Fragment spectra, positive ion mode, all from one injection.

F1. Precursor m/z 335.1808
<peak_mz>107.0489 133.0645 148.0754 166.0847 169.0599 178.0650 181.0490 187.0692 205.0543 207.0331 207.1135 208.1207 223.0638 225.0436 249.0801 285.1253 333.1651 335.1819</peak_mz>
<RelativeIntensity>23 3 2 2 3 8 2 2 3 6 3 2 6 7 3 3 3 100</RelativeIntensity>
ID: Ion formula probably C17H28NaO5+. This ion alone may not settle the call. Elutes at 3.9 min.

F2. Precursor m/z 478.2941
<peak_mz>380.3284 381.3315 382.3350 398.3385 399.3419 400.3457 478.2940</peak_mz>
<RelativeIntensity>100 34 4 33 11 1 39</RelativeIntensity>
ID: Ion formula probably C27H44NO4S+. Elutes at 4.4 min.

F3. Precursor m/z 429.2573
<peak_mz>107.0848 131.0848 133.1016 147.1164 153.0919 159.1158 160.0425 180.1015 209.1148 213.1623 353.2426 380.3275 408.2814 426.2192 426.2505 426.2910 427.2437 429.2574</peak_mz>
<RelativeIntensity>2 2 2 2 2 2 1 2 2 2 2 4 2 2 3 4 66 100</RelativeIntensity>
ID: Ion formula probably C24H38NaO5+. This ion alone may not settle the call. Elutes at 4.4 min.

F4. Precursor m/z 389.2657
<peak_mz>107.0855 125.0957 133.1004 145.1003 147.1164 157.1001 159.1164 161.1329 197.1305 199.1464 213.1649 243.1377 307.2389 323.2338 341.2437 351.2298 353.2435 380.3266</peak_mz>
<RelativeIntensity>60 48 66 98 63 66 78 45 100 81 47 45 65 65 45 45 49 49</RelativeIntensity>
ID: Ion formula probably C24H37O4+. (p = 0.84). Elutes at 4.4 min.
Annotated peaks: 107.0855 C8H11+; 125.0957 C8H13O+; 133.1004 C10H13+; 145.1003 C11H13+; 147.1164 C11H15+; 157.1001 C12H13+; 159.1164 C12H15+; 161.1329 C12H17+; 197.1305 C15H17+; 199.1464 C15H19+; 213.1649 C16H21+; 243.1377 C16H19O2+; 307.2389 C23H31+ loss of CH6O4; 323.2338 C23H31O+ loss of CH6O3; 341.2437 C23H33O2+ loss of CH4O2; 353.2435 C24H33O2+ loss of 2 H2O

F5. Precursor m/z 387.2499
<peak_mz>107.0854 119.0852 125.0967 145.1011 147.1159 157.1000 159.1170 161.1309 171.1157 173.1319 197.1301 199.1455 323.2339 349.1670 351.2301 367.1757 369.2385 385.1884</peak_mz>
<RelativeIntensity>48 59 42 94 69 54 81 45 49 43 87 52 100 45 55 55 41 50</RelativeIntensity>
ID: Ion formula probably C24H35O4+. Class: Steroids and steroid derivatives. (p = 0.77). Elutes at 4.4 min.
Annotated peaks: 107.0854 C8H11+; 119.0852 C9H11+; 125.0967 C8H13O+; 145.1011 C11H13+; 147.1159 C11H15+; 157.1000 C12H13+; 159.1170 C12H15+; 161.1309 C12H17+; 171.1157 C13H15+; 173.1319 C13H17+; 323.2339 C23H31O+ loss of CH2O2 + H2O; 351.2301 C24H31O2+ loss of 2 H2O; 369.2385 C24H33O3+ loss of H2O
Chance of each structure for C24H34O4 [M+H]+: 3,12-Dioxo-5beta-chol-14-en-24-oic Acid, CC(CCC(=O)O)C1CC=C2C3CCC4CC(=O)CCC4(C)C3CC(=O)C21C 12%; not listed 88%

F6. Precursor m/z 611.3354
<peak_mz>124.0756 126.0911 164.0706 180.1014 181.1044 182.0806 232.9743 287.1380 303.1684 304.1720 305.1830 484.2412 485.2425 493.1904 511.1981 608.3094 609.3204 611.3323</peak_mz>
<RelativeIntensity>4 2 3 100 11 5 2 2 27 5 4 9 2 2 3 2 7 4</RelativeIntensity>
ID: Likely formula C33H46N4O7 ([M+H]+, ion C33H47N4O7+). Class: Tetrapyrroles and derivatives. (p = 0.84). Elutes at 4.5 min.
Annotated peaks: 124.0756 C7H10NO+; 180.1014 C10H14NO2+; 182.0806 C9H12NO3+; 484.2412 C26H34N3O6+

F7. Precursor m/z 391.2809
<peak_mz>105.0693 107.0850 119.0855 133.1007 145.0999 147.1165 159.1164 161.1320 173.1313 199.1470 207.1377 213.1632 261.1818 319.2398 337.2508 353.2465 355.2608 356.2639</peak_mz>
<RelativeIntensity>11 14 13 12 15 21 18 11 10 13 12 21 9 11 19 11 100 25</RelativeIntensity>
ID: Likely cholic acid, CC(CCC(=O)O)C1CCC2C3C(O)CC4CC(O)CCC4(C)C3CC(O)C12C or a close isomer (C24H40O5, [M+H-H2O]+). Class: Steroids and steroid derivatives. (p = 0.74). Elutes at 4.6 min.
Annotated peaks: 105.0693 C8H9+; 107.0850 C8H11+; 119.0855 C9H11+; 133.1007 C10H13+; 145.0999 C11H13+; 147.1165 C11H15+; 159.1164 C12H15+; 161.1320 C12H17+; 173.1313 C13H17+; 199.1470 C15H19+; 207.1377 C13H19O2+; 213.1632 C16H21+; 261.1818 C17H25O2+; 319.2398 C24H31+ loss of H8O4; 337.2508 C24H33O+ loss of 3 H2O; 355.2608 C24H35O2+ loss of 2 H2O
Chance of each structure: cholic acid, CC(CCC(=O)O)C1CCC2C3C(O)CC4CC(O)CCC4(C)C3CC(O)C12C as [M+H-H2O]+ 35%; CC(CCC(=O)O)C1CCC2C3CCC4CC(O)CCC4(C)C34OC4CC12C as [M+H]+ 4%; 3beta-Hydroxy-11-oxo-5beta-cholan-24-oic Acid, CC(CCC(=O)O)C1CCC2C3CCC4CC(O)CCC4(C)C3C(=O)CC12C as [M+H]+ 4%; CC(CCC(=O)O)C1CCC2C3C(O)CC4CC(O)CCC4(C)C3C(O)CC12C as [M+H-H2O]+ 4%; 3alpha,12alpha,15alpha-Trihydroxy-5beta-cholan-24-oic Acid, CC(CCC(=O)O)C1CC(O)C2C3CCC4CC(O)CCC4(C)C3CC(O)C12C as [M+H-H2O]+ 4%; not listed 49%

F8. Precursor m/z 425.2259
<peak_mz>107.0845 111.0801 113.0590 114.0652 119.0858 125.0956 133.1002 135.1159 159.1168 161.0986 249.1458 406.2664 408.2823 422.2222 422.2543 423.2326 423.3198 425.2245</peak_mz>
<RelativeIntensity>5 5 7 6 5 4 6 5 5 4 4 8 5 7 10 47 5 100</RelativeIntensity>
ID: Ion formula probably C19H34N2NaO7+. A better scan would help confirm this. Elutes at 4.7 min.

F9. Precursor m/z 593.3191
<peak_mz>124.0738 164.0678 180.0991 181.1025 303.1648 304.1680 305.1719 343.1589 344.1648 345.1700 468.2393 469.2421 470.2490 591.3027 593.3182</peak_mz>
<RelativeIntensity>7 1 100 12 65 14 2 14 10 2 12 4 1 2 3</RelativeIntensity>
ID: Ion formula probably C30H48NaO10+. The selected precursor is its M+2 isotope peak. (p = 0.66). Elutes at 5.3 min.

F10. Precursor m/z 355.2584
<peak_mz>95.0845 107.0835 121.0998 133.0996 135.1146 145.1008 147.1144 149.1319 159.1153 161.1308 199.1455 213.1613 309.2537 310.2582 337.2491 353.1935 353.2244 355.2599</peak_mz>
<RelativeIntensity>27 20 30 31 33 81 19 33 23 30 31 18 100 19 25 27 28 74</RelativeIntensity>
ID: [M+H-2H2O]+ of C24H38O4; best candidate, uncertain: 12-Ketolithocholic acid, CC(CCC(=O)O)C1CCC2C3CCC4CC(O)CCC4(C)C3CC(=O)C12C. Class: Steroids and steroid derivatives. (p = 0.68). Elutes at 5.6 min.
Annotated peaks: 95.0845 C7H11+; 121.0998 C9H13+; 133.0996 C10H13+; 145.1008 C11H13+; 149.1319 C11H17+; 159.1153 C12H15+; 161.1308 C12H17+; 213.1613 C16H21+; 337.2491 C24H33O+ loss of H2O; 355.2599 C24H35O2+ (precursor)
Chance of each structure for C24H38O4 [M+H-2H2O]+: 12-Ketolithocholic acid, CC(CCC(=O)O)C1CCC2C3CCC4CC(O)CCC4(C)C3CC(=O)C12C 68%; not listed 32%

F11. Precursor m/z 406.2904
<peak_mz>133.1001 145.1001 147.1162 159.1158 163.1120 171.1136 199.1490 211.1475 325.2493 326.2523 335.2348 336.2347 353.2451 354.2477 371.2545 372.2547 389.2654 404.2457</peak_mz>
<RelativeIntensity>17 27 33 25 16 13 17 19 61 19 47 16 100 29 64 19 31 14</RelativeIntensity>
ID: Likely formula C24H36O4 ([M+NH4]+, ion C24H40NO4+). This ion alone may not settle the call. (p = 0.75). Elutes at 5.8 min.
Annotated peaks: 133.1001 C10H13+; 145.1001 C11H13+; 147.1162 C11H15+; 159.1158 C12H15+; 163.1120 C11H15O+; 199.1490 C15H19+; 211.1475 C16H19+; 325.2493 C23H33O+ loss of CH7NO3; 335.2348 C24H31O+ loss of H9NO3; 336.2347 C23H30NO+ loss of CH10O3; 353.2451 C24H33O2+ loss of 2 H2O + NH3; 371.2545 C24H35O3+ loss of H2O + NH3; 372.2547 C23H34NO3+ loss of CH6O; 389.2654 C24H37O4+ loss of NH3

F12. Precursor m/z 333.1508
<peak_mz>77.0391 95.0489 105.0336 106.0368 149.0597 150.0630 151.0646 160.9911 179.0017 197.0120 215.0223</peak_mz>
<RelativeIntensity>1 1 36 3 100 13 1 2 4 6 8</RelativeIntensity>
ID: [M+NH4]+ of C18H18O5; best candidate, uncertain: Diethylene glycol dibenzoate, O=C(OCCOCCOC(=O)c1ccccc1)c1ccccc1. The selected precursor is its M+1 isotope peak. (p = 0.55). Elutes at 6.0 min.

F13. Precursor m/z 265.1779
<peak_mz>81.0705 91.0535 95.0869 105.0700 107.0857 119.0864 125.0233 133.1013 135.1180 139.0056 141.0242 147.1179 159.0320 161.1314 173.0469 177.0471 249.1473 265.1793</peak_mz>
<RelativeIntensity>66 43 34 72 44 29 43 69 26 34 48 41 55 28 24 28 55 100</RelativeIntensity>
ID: Likely formula C14H26O3 ([M+Na]+, ion C14H26NaO3+). This ion alone may not settle the call. (p = 0.77). Elutes at 6.2 min.
Annotated peaks: 81.0705 C6H9+; 95.0869 C7H11+; 105.0700 C8H9+; 107.0857 C8H11+; 119.0864 C9H11+; 133.1013 C10H13+; 135.1180 C10H15+; 147.1179 C11H15+; 249.1473 C13H22NaO3+ loss of CH4; 265.1793 C14H26NaO3+ (precursor)

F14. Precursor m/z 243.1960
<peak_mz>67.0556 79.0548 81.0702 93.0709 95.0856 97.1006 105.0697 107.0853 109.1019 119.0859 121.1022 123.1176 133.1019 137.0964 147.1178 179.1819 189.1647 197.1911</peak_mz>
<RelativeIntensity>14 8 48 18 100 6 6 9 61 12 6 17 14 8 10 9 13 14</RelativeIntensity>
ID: Likely formula C14H26O3 ([M+H]+, ion C14H27O3+). (p = 0.83). Elutes at 6.2 min.
Annotated peaks: 67.0556 C5H7+; 79.0548 C6H7+; 81.0702 C6H9+; 93.0709 C7H9+; 95.0856 C7H11+; 97.1006 C7H13+; 105.0697 C8H9+; 107.0853 C8H11+; 109.1019 C8H13+; 119.0859 C9H11+; 121.1022 C9H13+; 123.1176 C9H15+; 133.1019 C10H13+; 147.1178 C11H15+ loss of C3H12O3; 189.1647 C14H21+ loss of 3 H2O; 197.1911 C13H25O+ loss of CH2O2

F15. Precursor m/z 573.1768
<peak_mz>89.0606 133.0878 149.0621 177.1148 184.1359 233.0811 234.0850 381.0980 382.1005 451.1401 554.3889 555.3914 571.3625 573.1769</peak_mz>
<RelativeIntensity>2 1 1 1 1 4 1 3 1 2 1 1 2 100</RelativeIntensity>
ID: Likely formula C30H30O10 ([M+Na]+, ion C30H30NaO10+). This ion alone may not settle the call. (p = 0.72). Elutes at 6.6 min.
Annotated peaks: 89.0606 C4H9O2+; 133.0878 C6H13O3+; 573.1769 C30H30NaO10+ (precursor)

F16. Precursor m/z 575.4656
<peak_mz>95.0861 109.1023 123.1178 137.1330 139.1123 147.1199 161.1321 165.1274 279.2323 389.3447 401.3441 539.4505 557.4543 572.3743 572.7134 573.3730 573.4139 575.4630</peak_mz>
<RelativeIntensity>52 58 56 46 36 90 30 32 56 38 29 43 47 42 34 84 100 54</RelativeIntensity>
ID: Ion formula probably C36H63O5+. A better scan would help confirm this. (p = 0.74). Elutes at 8.5 min.
Annotated peaks: 95.0861 C7H11+; 109.1023 C8H13+; 123.1178 C9H15+; 137.1330 C10H17+; 139.1123 C9H15O+; 161.1321 C12H17+; 165.1274 C11H17O+; 279.2323 C18H31O2+; 389.3447 C26H45O2+; 401.3441 C27H45O2+; 539.4505 C36H59O3+ loss of 2 H2O; 557.4543 C36H61O4+ loss of H2O; 575.4630 C36H63O5+ (precursor)

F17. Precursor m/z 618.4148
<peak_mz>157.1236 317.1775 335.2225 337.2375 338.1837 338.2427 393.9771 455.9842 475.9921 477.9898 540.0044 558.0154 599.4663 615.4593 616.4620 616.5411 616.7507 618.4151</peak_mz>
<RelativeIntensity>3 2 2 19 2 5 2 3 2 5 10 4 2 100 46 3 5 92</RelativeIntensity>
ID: Ion formula probably C32H60NO10+. The call may need more than this one scan. Elutes at 8.9 min.

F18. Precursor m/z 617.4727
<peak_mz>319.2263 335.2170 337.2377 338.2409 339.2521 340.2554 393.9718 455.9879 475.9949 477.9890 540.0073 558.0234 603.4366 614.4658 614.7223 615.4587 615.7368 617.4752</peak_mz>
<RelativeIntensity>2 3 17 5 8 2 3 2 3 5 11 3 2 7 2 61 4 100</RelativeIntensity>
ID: Likely formula C36H66O6 ([M+Na]+, ion C36H66NaO6+). Elutes at 9.0 min.

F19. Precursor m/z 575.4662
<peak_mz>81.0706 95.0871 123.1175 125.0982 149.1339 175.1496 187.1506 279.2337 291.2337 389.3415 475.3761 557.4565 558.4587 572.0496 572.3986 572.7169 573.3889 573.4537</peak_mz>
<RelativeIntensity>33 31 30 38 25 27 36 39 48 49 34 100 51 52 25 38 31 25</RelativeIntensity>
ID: Ion formula probably C36H63O5+. (p = 0.80). Elutes at 9.2 min.
Annotated peaks: 81.0706 C6H9+; 95.0871 C7H11+; 123.1175 C9H15+; 149.1339 C11H17+; 175.1496 C13H19+; 279.2337 C18H31O2+; 291.2337 C19H31O2+; 389.3415 C26H45O2+; 475.3761 C30H51O4+; 557.4565 C36H61O4+ loss of H2O

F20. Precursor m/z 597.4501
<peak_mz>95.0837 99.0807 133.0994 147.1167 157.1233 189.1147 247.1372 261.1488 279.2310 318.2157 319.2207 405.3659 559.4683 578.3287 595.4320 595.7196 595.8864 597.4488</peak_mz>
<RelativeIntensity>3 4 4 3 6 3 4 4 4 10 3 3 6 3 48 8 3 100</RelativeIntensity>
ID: Ion formula probably C36H62NaO5+. This ion alone may not settle the call. Elutes at 9.2 min.

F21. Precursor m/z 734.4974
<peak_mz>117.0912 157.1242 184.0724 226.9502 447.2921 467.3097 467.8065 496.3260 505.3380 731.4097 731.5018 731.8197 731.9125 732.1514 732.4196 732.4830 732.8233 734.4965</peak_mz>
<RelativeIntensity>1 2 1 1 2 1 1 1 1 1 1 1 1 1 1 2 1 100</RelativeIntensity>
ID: Ion formula probably C38H73NO10P+. Elutes at 9.6 min.

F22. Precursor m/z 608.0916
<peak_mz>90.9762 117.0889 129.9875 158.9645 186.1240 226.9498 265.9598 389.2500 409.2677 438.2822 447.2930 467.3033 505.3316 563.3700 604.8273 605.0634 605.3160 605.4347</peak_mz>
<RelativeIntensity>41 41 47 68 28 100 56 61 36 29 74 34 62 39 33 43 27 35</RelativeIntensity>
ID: Likely inorganic or metal-containing ion. A better scan would help confirm this. (p = 0.78). Elutes at 10.5 min.

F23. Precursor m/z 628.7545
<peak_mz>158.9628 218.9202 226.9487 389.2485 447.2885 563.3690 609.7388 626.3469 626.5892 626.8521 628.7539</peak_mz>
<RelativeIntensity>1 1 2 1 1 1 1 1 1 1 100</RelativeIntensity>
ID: Likely inorganic or metal-containing ion. A better scan would help confirm this. (p = 0.78). Elutes at 10.7 min.

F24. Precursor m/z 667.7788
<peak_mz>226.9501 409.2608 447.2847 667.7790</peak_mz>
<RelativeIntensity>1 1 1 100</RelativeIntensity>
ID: Likely inorganic or metal-containing ion. A better scan would help confirm this. (p = 0.78). Elutes at 11.3 min.

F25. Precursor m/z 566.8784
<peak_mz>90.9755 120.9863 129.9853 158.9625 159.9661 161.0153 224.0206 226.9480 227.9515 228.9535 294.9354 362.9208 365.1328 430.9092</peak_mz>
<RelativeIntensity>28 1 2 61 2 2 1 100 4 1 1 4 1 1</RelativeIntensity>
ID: Likely inorganic or metal-containing ion. (p = 0.80). Elutes at 11.4 min.

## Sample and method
Source: Homo sapiens
Instrument: impact
Sample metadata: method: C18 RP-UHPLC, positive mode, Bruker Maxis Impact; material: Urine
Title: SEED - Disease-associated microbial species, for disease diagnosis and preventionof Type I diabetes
